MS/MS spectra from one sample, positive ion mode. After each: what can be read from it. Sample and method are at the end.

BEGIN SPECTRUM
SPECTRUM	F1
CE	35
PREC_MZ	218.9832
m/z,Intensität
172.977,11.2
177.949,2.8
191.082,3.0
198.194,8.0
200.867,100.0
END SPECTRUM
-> Reads as inorganic or metal-containing ion. It comes off at 625 s.

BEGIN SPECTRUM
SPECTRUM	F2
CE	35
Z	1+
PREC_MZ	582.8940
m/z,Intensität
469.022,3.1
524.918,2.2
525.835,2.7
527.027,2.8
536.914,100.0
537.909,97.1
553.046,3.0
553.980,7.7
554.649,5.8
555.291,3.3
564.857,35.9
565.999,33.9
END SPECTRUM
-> Reads as inorganic or metal-containing ion. It comes off at 604 s.

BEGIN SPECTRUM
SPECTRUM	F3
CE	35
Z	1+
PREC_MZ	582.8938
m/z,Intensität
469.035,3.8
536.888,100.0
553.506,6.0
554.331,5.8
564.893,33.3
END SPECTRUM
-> Reads as inorganic or metal-containing ion. It comes off at 614 s.

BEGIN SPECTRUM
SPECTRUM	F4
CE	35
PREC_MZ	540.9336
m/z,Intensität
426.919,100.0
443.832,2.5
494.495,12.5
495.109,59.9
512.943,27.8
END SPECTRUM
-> Reads as inorganic or metal-containing ion. A better scan would help confirm this. It comes off at 604 s.

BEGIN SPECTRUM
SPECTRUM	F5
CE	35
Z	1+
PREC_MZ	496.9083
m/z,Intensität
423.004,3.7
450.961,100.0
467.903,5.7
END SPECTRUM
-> Reads as inorganic or metal-containing ion. It comes off at 612 s.

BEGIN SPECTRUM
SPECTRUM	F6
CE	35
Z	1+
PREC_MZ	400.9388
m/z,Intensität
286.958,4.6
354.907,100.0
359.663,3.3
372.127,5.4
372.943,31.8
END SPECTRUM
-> Reads as inorganic or metal-containing ion. It comes off at 602 s.

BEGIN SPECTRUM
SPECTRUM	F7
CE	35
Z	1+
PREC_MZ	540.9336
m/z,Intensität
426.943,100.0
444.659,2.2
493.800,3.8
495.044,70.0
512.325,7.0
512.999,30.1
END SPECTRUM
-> Reads as inorganic or metal-containing ion. A better scan would help confirm this. It comes off at 614 s.

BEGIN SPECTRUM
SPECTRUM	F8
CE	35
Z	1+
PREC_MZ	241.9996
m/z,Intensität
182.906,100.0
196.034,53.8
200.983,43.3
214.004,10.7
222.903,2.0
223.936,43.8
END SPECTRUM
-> Reads as inorganic or metal-containing ion. It comes off at 609 s.

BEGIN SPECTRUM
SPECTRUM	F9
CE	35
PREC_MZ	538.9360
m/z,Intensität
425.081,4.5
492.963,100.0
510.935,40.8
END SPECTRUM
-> Reads as inorganic or metal-containing ion. It comes off at 599 s.

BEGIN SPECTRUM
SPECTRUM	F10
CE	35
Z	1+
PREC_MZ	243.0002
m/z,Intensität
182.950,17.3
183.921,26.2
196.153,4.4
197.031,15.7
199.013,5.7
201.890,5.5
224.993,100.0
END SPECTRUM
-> Tentative composition C7H7N4O2S2+. It comes off at 600 s.

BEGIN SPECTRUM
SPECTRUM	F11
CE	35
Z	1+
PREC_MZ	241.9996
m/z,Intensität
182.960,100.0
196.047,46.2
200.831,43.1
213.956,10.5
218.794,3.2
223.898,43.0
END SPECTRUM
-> Reads as inorganic or metal-containing ion. It comes off at 607 s.

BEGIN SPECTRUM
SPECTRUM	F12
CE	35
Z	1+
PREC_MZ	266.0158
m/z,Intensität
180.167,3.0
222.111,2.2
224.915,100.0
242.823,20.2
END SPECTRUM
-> Reads as inorganic or metal-containing ion. It comes off at 615 s.

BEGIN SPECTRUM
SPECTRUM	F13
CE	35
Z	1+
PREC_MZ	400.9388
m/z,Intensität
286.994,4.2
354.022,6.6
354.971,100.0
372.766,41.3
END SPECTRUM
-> Reads as inorganic or metal-containing ion. It comes off at 604 s.

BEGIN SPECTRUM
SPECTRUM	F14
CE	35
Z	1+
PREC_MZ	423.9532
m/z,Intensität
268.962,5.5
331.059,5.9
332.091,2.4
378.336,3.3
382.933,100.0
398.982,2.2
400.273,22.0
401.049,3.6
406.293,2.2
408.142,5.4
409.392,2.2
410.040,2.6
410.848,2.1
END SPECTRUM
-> Reads as inorganic or metal-containing ion. A better scan would help confirm this. It comes off at 623 s.

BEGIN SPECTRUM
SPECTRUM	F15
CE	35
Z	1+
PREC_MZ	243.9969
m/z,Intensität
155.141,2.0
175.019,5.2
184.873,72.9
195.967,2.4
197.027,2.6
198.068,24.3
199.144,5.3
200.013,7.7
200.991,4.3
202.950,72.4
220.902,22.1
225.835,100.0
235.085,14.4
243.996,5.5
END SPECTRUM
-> Reads as inorganic or metal-containing ion. It comes off at 617 s.

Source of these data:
Listed for the study as a whole: Petroselinum crispum, blank sample
MS platform: LTQ-FT (Thermo Fisher Scientific)
Sample metadata: organism: Petroselinum crispum; cultivar: Paramount; treatment: cultivation shelf grown; tissue: root
Study: LC-MS analysis of parsley
